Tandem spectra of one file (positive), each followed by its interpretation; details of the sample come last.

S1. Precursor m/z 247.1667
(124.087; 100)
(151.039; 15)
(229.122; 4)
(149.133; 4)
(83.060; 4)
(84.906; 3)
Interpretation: Ion formula probably C12H19N6+. This ion alone may not settle the call. Eluted at 6.1 min.
Fragment ions: m/z 124.087 C6H10N3+

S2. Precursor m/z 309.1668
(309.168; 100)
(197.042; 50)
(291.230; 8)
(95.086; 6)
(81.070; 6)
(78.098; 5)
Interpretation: Ion formula probably C15H26NaO5+. Eluted at 6.3 min.
Fragment ions: m/z 81.070 C6H9+ | m/z 95.086 C7H11+ | m/z 197.042 C7H10NaO5+ | m/z 309.168 C15H26NaO5+ precursor

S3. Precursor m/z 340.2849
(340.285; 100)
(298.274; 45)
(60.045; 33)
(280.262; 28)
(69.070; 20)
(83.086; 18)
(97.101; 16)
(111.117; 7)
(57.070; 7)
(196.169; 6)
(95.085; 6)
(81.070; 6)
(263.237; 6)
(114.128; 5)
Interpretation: Ion C20H38NO3+, likely [M+H]+ of C20H37NO3; structure open. Likely class: Fatty Acyls. Eluted at 7.2 min.
Fragment ions: m/z 57.070 C4H9+ | m/z 60.045 C2H6NO+ | m/z 69.070 C5H9+ | m/z 81.070 C6H9+ | m/z 83.086 C6H11+ | m/z 95.085 C7H11+ | m/z 97.101 C7H13+ | m/z 111.117 C8H15+ | m/z 114.128 C7H16N+ | m/z 196.169 C12H22NO+ | m/z 263.237 C18H31O+ (loss of C2H7NO2) | m/z 298.274 C18H36NO2+ (loss of C2H2O) | m/z 340.285 C20H38NO3+ precursor

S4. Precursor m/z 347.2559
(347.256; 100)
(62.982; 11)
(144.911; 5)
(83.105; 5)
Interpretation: Ion formula probably C20H36NaO3+. This ion alone may not settle the call. Eluted at 7.5 min.

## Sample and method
Organism: Homo sapiens
Mass spectrometer: Q Exactive
Time: Visit1
Clinical group: healthy baseline
Sampling clock time: 8:05
Extract: methanol-water (4:1)
Material: blood plasma
Method: C18 positive mode Q Exactive
Data set: ONR Primary - Human-Plasma
